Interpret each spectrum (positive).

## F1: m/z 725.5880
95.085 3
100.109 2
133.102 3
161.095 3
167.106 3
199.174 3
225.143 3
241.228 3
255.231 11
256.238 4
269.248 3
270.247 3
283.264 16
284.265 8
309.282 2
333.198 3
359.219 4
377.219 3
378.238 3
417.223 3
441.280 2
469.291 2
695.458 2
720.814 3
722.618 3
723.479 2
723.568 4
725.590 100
By mass alone: 133.102 C10H13+, 95.085 C7H11+. No formula scored well. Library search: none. RT 573 s.

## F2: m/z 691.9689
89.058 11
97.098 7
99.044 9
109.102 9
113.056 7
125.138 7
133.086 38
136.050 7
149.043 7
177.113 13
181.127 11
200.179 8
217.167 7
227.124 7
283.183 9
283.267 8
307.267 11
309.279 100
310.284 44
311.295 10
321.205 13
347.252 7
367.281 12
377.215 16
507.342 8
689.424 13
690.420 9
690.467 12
By mass alone: 133.086 C6H13O3+, 109.102 C8H13+. Often a marker: 133.086 (polyethylene glycol unit); isomers are possible. No formula scored well. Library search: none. RT 451 s.

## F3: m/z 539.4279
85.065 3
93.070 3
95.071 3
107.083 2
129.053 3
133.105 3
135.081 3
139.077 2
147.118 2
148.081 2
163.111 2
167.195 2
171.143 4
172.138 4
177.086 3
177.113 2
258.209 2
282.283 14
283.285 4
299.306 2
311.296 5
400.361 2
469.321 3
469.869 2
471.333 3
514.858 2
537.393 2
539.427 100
By mass alone: 147.118 C11H15+, 93.070 C7H9+, 85.065 C5H9O+. No formula scored well. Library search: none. RT 542 s.

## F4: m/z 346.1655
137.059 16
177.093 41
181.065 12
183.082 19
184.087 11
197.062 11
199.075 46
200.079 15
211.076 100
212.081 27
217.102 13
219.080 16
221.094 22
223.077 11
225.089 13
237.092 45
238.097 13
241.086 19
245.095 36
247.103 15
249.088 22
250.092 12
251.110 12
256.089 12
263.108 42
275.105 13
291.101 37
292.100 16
Ion C19H24NO5+, likely [M+NH4]+ of C19H20O5; structure open. RT 184 s.

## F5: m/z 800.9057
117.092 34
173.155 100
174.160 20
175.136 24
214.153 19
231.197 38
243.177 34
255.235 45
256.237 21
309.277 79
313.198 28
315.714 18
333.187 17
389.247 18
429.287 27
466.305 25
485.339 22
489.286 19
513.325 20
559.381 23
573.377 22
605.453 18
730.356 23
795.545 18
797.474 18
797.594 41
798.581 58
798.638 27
By mass alone: 173.155 C10H21O2+, 117.092 C6H13O2+. No formula scored well. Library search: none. RT 593 s.

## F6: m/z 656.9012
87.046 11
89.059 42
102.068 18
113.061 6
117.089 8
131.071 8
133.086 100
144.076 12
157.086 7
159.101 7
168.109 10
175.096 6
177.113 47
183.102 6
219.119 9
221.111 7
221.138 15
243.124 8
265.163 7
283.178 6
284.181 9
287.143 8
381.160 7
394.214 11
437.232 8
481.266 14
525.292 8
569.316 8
By mass alone: 131.071 C6H11O3+, 89.059 C4H9O2+. Often a marker: 89.059 (polyethylene glycol unit); isomers are possible. No formula scored well. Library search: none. RT 268 s.

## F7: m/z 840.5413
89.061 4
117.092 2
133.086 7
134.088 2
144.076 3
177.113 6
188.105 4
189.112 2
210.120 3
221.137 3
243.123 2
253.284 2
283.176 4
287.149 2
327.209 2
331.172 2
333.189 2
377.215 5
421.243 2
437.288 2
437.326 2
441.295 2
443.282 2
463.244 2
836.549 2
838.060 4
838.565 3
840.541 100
By mass alone: 144.076 C5H10N3O2+. No formula scored well. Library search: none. RT 476 s.

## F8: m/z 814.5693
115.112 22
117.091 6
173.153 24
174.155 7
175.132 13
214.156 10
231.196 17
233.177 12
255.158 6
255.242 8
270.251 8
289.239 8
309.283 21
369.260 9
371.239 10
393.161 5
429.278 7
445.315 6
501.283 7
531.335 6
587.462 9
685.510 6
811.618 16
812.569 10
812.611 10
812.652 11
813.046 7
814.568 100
By mass alone: 115.112 C7H15O+. No formula scored well. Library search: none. RT 586 s.

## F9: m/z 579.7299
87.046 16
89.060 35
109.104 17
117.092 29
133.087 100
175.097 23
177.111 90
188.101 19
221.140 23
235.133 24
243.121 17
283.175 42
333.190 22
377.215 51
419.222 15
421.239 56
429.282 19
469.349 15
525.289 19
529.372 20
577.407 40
By mass alone: 133.087 C6H13O3+, 117.092 C6H13O2+, 89.060 C4H9O2+. Often a marker: 133.087 (polyethylene glycol unit), 89.060 (polyethylene glycol unit); isomers are possible. No formula scored well. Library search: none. RT 475 s.

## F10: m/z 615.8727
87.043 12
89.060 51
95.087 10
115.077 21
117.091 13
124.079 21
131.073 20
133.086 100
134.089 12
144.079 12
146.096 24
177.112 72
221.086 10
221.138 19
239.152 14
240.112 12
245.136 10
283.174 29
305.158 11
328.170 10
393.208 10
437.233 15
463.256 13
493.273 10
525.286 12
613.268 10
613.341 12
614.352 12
By mass alone: 146.096 C10H12N+, 133.086 C6H13O3+, 89.060 C4H9O2+, 87.043 C4H7O2+. Often a marker: 133.086 (polyethylene glycol unit), 89.060 (polyethylene glycol unit); isomers are possible. No formula scored well. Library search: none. RT 266 s.

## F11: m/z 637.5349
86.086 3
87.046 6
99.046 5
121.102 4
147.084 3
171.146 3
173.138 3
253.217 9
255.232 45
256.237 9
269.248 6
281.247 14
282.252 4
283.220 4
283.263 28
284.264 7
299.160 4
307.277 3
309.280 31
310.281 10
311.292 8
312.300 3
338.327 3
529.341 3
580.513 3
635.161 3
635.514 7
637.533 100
By mass alone: 121.102 C9H13+. No formula scored well. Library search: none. RT 593 s.

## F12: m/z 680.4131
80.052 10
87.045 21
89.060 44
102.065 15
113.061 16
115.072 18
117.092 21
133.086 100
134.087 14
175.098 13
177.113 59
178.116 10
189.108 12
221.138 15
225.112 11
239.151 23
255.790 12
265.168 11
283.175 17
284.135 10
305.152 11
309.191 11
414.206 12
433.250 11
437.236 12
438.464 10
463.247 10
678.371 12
By mass alone: 133.086 C6H13O3+, 117.092 C6H13O2+, 102.065 C3H8N3O+, 89.060 C4H9O2+, 87.045 C4H7O2+. Often a marker: 133.086 (polyethylene glycol unit), 89.060 (polyethylene glycol unit); isomers are possible. No formula scored well. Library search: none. RT 269 s.

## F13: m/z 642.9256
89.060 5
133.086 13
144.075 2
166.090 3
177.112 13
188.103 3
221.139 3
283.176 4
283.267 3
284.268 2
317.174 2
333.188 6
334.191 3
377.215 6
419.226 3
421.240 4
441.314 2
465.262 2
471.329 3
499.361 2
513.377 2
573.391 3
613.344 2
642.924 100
By mass alone: 133.086 C6H13O3+, 89.060 C4H9O2+. Often a marker: 133.086 (polyethylene glycol unit), 89.060 (polyethylene glycol unit); isomers are possible. No formula scored well. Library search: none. RT 486 s.

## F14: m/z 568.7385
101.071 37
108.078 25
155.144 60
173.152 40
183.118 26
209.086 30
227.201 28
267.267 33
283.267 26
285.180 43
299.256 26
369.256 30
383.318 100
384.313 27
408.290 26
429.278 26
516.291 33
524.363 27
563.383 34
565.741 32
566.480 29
By mass alone: 155.144 C10H19O+, 101.071 C4H9N2O+. No formula scored well. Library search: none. RT 595 s.

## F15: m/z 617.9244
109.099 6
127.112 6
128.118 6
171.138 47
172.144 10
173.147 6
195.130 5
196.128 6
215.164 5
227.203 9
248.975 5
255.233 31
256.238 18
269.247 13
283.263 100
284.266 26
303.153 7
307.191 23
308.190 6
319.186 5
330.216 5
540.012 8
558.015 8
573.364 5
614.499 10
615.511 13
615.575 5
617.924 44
By mass alone: 128.118 C6H14N3+, 127.112 C8H15O+. No formula scored well. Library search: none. RT 560 s.

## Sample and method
Organism: Homo sapiens
MS platform: maXis
Study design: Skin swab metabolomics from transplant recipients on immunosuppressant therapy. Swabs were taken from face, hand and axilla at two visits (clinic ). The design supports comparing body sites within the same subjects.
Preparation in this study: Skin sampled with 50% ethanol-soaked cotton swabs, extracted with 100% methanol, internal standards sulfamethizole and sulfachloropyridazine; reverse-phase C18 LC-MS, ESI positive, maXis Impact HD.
Side: Left
Extract: methanol 100%
Material: hand skin swab
Method: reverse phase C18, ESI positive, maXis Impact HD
Time: clinic visit
Clinical group: transplant recipients, chronic illness
Treatment: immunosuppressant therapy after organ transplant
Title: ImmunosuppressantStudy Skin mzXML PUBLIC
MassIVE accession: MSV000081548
